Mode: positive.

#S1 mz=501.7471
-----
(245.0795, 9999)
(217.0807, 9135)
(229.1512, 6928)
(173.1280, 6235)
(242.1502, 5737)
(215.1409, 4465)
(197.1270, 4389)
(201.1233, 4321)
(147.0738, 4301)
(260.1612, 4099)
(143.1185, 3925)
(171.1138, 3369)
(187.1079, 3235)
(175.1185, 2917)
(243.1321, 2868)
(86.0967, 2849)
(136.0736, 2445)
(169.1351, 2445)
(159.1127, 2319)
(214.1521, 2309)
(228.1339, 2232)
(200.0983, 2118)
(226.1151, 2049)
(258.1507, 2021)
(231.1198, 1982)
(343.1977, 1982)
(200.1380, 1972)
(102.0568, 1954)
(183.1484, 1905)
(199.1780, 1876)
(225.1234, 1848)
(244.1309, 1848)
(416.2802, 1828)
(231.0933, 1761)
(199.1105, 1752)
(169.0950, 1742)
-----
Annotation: Low-mass fragments fit 86.0967 C5H12N+. Possible markers: 86.0967 (leucine or isoleucine immonium). No formula scored well. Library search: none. Eluted at 3.0 min.

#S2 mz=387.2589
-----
(143.1179, 9999) (C7H15N2O+)
(84.0807, 2759) (C5H10N+)
(126.0925, 2467)
(86.0954, 2213) (C5H12N+)
(110.0697, 1557)
(156.0778, 1538)
(171.1106, 1507)
(129.1022, 1332) (C6H13N2O+)
(136.0749, 1125) (C8H10NO+)
(189.1243, 942)
(171.1498, 895) (C9H19N2O+)
(120.0799, 872) (C8H10N+)
(237.1263, 782)
(183.1093, 772) (C4H15N4O4+)
(130.0867, 759) (C6H12NO2+)
(201.1213, 752)
(159.1141, 716)
(84.0466, 676)
(227.1174, 626)
(225.1206, 616)
(195.0809, 596) (C14H11O+)
(168.1024, 589) (C9H14NO2+)
(139.0916, 583)
(155.0825, 583)
(87.0561, 572)
(209.0944, 539)
(187.1073, 516) (C8H15N2O3+)
(97.0771, 463)
(130.0542, 453)
(183.1471, 449)
(217.0458, 446)
(131.1113, 433)
(144.1178, 426)
(211.1490, 426)
(173.1277, 423) (C8H17N2O2+)
(155.1194, 416)
-----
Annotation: Best ion formula, uncertain: C18H35N4O5+. Eluted at 3.0 min.

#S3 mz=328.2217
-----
(120.0804, 9999) (C8H10N+)
(103.0541, 2710) (C8H7+)
(136.0751, 2383) (C8H10NO+)
(110.0722, 1769)
(121.0853, 1310)
(84.0808, 1251) (C5H10N+)
(229.1498, 1232)
(129.0996, 1224)
(165.0573, 898)
(173.1248, 878)
(212.1052, 704)
(215.1396, 696) (C10H19N2O3+)
(91.0570, 684)
(156.0803, 665) (C11H10N+)
(127.0895, 661)
(86.0965, 626) (C5H12N+)
(93.0693, 602) (C7H9+)
(198.0846, 579)
(115.0856, 564) (C5H11N2O+)
(108.0811, 536) (C7H10N+)
(119.0511, 513)
(98.0624, 497)
(105.0714, 478)
(244.1598, 474)
(212.1373, 431)
(272.1710, 408)
(204.1317, 400)
(230.1480, 400) (C10H20N3O3+)
(111.0910, 396)
(125.0710, 381)
(183.1481, 377)
(147.0433, 350)
(187.1015, 350)
(213.0872, 346)
(118.0701, 338)
(112.0881, 334)
-----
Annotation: Best ion formula, uncertain: C16H30N3O4+. This scan alone may not settle the call. Eluted at 3.0 min.

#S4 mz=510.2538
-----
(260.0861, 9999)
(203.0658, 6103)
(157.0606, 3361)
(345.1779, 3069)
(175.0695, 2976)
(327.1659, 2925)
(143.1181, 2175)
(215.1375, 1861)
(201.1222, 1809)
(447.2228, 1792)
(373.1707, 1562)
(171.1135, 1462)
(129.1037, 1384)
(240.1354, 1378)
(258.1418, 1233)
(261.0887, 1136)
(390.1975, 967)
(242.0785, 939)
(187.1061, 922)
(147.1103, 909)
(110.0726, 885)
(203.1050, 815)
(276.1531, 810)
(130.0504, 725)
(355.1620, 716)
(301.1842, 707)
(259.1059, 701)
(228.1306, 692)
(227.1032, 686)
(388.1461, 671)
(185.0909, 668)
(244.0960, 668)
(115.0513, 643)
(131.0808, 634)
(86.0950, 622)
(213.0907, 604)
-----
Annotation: Low-mass fragments fit 143.1181 C7H15N2O+, 131.0808 C5H11N2O2+, 130.0504 C5H8NO3+. No formula scored well. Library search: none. Eluted at 3.0 min.

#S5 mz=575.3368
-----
(248.1233, 9999) (C9H18N3O5+)
(215.1393, 4699) (C10H19N2O3+)
(575.3370, 3962) (precursor)
(147.0749, 3515)
(429.2697, 2988) (C20H37N4O6+)
(310.2121, 2868) (C16H28N3O3+)
(229.1537, 2676) (C11H21N2O3+)
(86.0948, 2473)
(249.1589, 2427) (C14H21N2O2+)
(187.1073, 1981) (C8H15N2O3+)
(573.3409, 1883)
(201.1226, 1880) (C9H17N2O3+)
(229.1166, 1787)
(243.1316, 1787) (C9H17N5O3+•)
(197.1285, 1761) (C10H17N2O2+)
(129.1016, 1749) (C6H13N2O+)
(136.0732, 1741)
(316.1806, 1706)
(249.1275, 1601)
(343.1928, 1601) (C10H27N6O7+)
(573.3027, 1576)
(345.1422, 1567) (C15H23NO8+•)
(227.1736, 1564)
(200.1393, 1483) (C9H18N3O2+)
(361.2035, 1474) (C10H29N6O8+)
(171.1136, 1243)
(328.2157, 1213)
(330.1606, 1184) (C9H24N5O8+)
(244.1266, 1159) (C8H16N6O3+•)
(230.1069, 1150) (C18H14+•)
(216.1446, 1142)
(231.0957, 1129)
(173.0925, 1041) (C7H13N2O3+)
(557.3170, 1036)
(286.1760, 1024) (C13H24N3O4+)
(248.0822, 1003)
-----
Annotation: Best ion formula, uncertain: C25H47N6O9+. Eluted at 3.0 min.

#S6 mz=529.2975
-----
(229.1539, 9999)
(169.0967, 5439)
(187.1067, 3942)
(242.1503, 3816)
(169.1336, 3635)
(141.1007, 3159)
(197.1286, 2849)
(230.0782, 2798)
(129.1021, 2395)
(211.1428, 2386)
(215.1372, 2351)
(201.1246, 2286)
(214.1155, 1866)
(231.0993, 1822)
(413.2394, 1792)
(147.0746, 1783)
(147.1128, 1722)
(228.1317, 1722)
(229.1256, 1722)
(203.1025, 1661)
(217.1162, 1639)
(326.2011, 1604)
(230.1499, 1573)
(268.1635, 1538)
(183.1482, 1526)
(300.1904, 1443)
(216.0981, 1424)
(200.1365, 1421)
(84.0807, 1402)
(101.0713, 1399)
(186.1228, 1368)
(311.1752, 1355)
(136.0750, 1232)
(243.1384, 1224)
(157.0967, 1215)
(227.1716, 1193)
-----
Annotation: Low-mass fragments fit 169.1336 C9H17N2O+, 101.0713 C4H9N2O+, 84.0807 C5H10N+. No formula scored well. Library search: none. Eluted at 3.1 min.

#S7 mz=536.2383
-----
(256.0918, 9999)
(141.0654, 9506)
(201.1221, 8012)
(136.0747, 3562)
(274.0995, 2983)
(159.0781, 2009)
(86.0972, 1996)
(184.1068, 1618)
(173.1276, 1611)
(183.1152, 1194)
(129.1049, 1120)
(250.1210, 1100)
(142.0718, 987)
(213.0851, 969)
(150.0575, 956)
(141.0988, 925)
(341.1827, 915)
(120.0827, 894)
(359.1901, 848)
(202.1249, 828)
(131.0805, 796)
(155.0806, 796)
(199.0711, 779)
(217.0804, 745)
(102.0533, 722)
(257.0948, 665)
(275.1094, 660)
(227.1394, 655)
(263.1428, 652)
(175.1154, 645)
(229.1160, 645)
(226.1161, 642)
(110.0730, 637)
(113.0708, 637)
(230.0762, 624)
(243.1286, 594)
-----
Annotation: Low-mass fragments fit 141.0654 C6H9N2O2+, 131.0805 C5H11N2O2+, 113.0708 C5H9N2O+, 86.0972 C5H12N+. Possible markers: 86.0972 (leucine or isoleucine immonium). No formula scored well. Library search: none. Eluted at 3.1 min.

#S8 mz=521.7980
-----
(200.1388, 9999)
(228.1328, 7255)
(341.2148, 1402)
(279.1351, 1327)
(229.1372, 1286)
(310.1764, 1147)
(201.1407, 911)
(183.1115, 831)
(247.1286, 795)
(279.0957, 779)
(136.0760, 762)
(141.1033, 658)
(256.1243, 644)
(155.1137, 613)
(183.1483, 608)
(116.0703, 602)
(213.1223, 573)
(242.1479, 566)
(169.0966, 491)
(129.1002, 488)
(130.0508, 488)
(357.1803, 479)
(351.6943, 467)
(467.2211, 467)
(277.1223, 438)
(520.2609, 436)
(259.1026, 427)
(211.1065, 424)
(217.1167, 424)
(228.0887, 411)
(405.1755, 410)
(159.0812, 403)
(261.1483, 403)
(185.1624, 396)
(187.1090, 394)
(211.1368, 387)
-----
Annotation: Low-mass fragments fit 136.0760 C8H10NO+, 116.0703 C5H10NO2+. No formula scored well. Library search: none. Eluted at 3.1 min.

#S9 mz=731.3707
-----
(230.1136, 9999)
(398.2021, 4753)
(731.3729, 1921) (precursor)
(502.2640, 1460)
(136.0752, 1334) (C8H10NO+)
(399.2028, 1230)
(334.1760, 1020)
(169.0986, 992)
(327.1666, 949)
(231.1126, 933) (C13H15N2O2+)
(474.2766, 861)
(244.1315, 788) (C15H18NO2+)
(332.1544, 760)
(729.4241, 727)
(389.1816, 703)
(503.2762, 691)
(729.3739, 688)
(213.0860, 668) (C9H13N2O4+)
(133.0617, 615)
(226.1196, 599)
(274.1430, 558) (C16H20NO3+)
(258.1034, 548)
(344.1754, 544)
(268.1632, 542)
(260.1630, 532) (C16H22NO2+)
(301.1492, 525)
(228.1322, 511)
(245.1127, 481)
(129.1036, 475)
(201.0851, 475)
(137.0773, 473)
(147.0766, 470) (C5H11N2O3+)
(141.1020, 444) (C7H13N2O+)
(318.1456, 440)
(561.2381, 440) (C24H33N8O8+)
(171.1111, 414)
-----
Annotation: Best ion formula, uncertain: C34H51N8O10+. Eluted at 3.1 min.

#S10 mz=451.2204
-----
(120.0811, 9999) (C8H10N+)
(177.1002, 6713)
(136.0749, 6684) (C8H10NO+)
(205.0929, 5820) (C6H13N4O4+)
(263.1382, 4890) (C14H19N2O3+)
(86.0952, 3835) (C5H12N+)
(110.0708, 3427) (C5H8N3+)
(129.1023, 3357) (C6H13N2O+)
(187.0741, 3349) (C12H11O2+)
(255.1444, 3076)
(116.0694, 2956) (C5H10NO2+)
(175.1150, 2885)
(156.0755, 2878) (C6H10N3O2+)
(166.0872, 2729)
(215.1369, 2673)
(155.0785, 2632)
(102.0567, 2499)
(229.1167, 2469) (C10H17N2O4+)
(186.1216, 2407)
(201.1231, 2252) (C9H17N2O3+)
(277.1155, 2237)
(157.0961, 2196) (C7H13N2O2+)
(189.0831, 2125)
(183.1107, 2041)
(185.1618, 1998)
(211.1426, 1942) (C11H19N2O2+)
(226.1180, 1907) (C10H16N3O3+)
(229.1520, 1843)
(206.1009, 1815) (C8H16NO5+)
(207.1105, 1787)
(175.0697, 1639)
(171.1119, 1618) (C8H15N2O2+)
(167.0867, 1598)
(143.1153, 1590)
(227.0982, 1576) (C5H15N4O6+)
(209.1038, 1570)
-----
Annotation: Best ion formula, uncertain: C21H31N4O7+. This scan alone may not settle the call. Eluted at 3.2 min.

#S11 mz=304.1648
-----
(146.0579, 9999)
(188.0695, 7314) (C11H10NO2+)
(110.0715, 4809) (C5H8N3+)
(144.0792, 2690)
(120.0797, 2286) (C8H10N+)
(118.0647, 2250) (C8H8N+)
(159.0902, 2096) (C10H11N2+)
(130.0665, 2044)
(136.0772, 1941)
(84.0804, 1919) (C5H10N+)
(129.0990, 1772)
(132.0797, 1396) (C9H10N+)
(84.0441, 1389) (C4H6NO+)
(130.0996, 1221)
(170.0605, 1169) (C11H8NO+)
(158.0959, 1095) (C11H12N+)
(175.1180, 1022)
(156.0798, 992) (C11H10N+)
(160.0875, 985)
(139.0872, 963) (C7H11N2O+)
(115.0472, 956)
(96.0418, 787)
(171.0825, 787)
(147.0606, 765)
(201.1207, 743)
(143.0760, 728)
(179.1351, 713)
(207.1250, 684)
(119.0482, 669) (C8H7O+)
(117.0571, 654)
(181.0968, 632) (C9H13N2O2+)
(167.0810, 610) (C8H11N2O2+)
(131.0944, 596)
(173.0473, 573)
(99.0908, 544) (C5H11N2+)
(253.1635, 537)
-----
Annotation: Ion formula C16H22N3O3+; adduct and structure open. Eluted at 3.2 min.

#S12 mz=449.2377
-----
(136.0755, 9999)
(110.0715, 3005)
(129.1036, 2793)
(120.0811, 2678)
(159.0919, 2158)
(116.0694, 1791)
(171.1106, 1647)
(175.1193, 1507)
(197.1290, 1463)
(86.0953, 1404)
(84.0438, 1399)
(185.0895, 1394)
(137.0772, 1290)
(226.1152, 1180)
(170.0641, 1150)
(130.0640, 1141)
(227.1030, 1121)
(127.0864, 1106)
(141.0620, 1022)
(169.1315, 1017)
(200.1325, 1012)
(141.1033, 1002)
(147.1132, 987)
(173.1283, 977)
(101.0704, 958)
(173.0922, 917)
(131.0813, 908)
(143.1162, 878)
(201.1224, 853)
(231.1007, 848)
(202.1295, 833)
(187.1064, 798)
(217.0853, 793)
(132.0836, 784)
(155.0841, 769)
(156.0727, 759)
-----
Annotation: Low-mass fragments fit 130.0640 C9H8N+, 120.0811 C8H10N+, 116.0694 C5H10NO2+, 101.0704 C4H9N2O+, 86.0953 C5H12N+, 84.0438 C4H6NO+. Possible markers: 120.0811 (phenylalanine immonium). No formula scored well. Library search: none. Eluted at 3.2 min.

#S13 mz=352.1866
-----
(120.0807, 9999) (C8H10N+)
(159.1122, 8559) (C7H15N2O2+)
(84.0440, 3708) (C4H6NO+)
(84.0806, 3049) (C5H10N+)
(114.0908, 2932) (C6H12NO+)
(136.0749, 2900) (C8H10NO+)
(110.0727, 2475)
(129.1004, 2141)
(130.0887, 2066)
(110.0223, 1766) (C5H4NO2+)
(137.0731, 1692)
(199.1071, 1516) (C9H15N2O3+)
(102.0550, 1450) (C4H8NO2+)
(115.0851, 1424)
(156.0736, 1400)
(135.0630, 1291)
(158.0921, 1291) (C6H12N3O2+)
(201.1243, 1267) (C12H15N3+•)
(96.0799, 1216) (C6H10N+)
(103.0557, 1183)
(144.0827, 1175)
(112.0847, 1100)
(208.1077, 1042) (C10H14N3O2+)
(173.1333, 1033)
(143.1205, 1008)
(166.0558, 958)
(91.0524, 950)
(183.1137, 942)
(160.1184, 933)
(227.1125, 933)
(166.0900, 908)
(258.1578, 900) (C15H20N3O+)
(141.0972, 883)
(168.0681, 883)
(216.1211, 883) (C10H18NO4+)
(153.1074, 833)
-----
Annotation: [M+H]+ of C17H25N3O5; a weak lead is Val-Ser-Phe, CC(C)C(N)C(=O)NC(CO)C(=O)NC(Cc1ccccc1)C(=O)O or something close to it. This scan alone may not settle the call. Eluted at 3.2 min.

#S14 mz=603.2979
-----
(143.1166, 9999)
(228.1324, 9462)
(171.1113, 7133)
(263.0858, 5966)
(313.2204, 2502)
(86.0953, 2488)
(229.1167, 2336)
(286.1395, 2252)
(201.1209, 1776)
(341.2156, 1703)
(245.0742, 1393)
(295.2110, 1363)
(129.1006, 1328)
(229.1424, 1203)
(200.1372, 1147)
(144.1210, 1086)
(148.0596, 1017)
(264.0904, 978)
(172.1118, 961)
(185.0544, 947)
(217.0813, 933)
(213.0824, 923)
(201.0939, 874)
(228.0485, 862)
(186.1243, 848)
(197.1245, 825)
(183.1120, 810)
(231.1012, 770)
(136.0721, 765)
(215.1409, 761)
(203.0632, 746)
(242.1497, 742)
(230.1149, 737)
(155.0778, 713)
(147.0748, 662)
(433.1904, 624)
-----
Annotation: Low-mass fragments fit 86.0953 C5H12N+. Possible markers: 86.0953 (leucine or isoleucine immonium). No formula scored well. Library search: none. Eluted at 3.2 min.

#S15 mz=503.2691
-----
(243.1320, 9999) (C11H19N2O4+)
(215.1378, 6010) (C10H19N2O3+)
(197.1270, 5566) (C10H17N2O2+)
(86.0961, 4260) (C5H12N+)
(132.0997, 2959)
(231.0965, 2639) (C9H15N2O5+)
(244.1357, 2021)
(129.1037, 1604)
(216.1423, 1581)
(102.0539, 1452) (C4H8NO2+)
(241.0785, 1413)
(147.0750, 1411) (C5H11N2O3+)
(213.0832, 1360) (C4H13N4O6+)
(195.0758, 1311) (C9H11N2O3+)
(372.1727, 1112)
(261.1454, 1089) (C11H21N2O5+)
(225.1212, 1044)
(157.0971, 1031) (C7H13N2O2+)
(183.1130, 1025) (C9H15N2O2+)
(157.1335, 990) (C8H17N2O+)
(120.0784, 970)
(167.0790, 932)
(155.0838, 890)
(171.1104, 871)
(148.0594, 854) (C5H10NO4+)
(259.0888, 813)
(84.0799, 810) (C5H10N+)
(101.0696, 793) (C4H9N2O+)
(173.1262, 765)
(196.0549, 752) (C4H10N3O6+)
(240.1288, 745)
(112.0846, 739)
(169.1329, 694) (C9H17N2O+)
(211.1471, 662) (C16H19+)
(226.1192, 652)
(136.0766, 636)
-----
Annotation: [M+H]+ of C22H38N4O9; a weak lead is CC(C)CC(N)C(=O)NC(CCC(=O)O)C(=O)NC(CCC(=O)O)C(=O)NC(CC(C)C)C(=O)O or something close to it. Likely class: Polypeptides. Eluted at 3.2 min.
Possible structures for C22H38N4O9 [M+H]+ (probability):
  CC(C)CC(N)C(=O)NC(CCC(=O)O)C(=O)NC(CCC(=O)O)C(=O)NC(CC(C)C)C(=O)O 0.33
  none of these 0.67

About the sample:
Sample origin: Mus musculus
Mass spectrometer: maXis
Preparation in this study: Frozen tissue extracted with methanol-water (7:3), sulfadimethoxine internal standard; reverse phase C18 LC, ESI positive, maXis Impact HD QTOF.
Sample metadata: material: duodenum; treatment: gavage of Glycocholic acid; method: C18 reverse phase, ESI positive, maXis Impact HD; background: antibiotic treated (ampicillin, vancomycin, neomycin, metronidazole); health: healthy; extract: methanol-water (7:3)
Title: Antibiotic Mice All Tissue
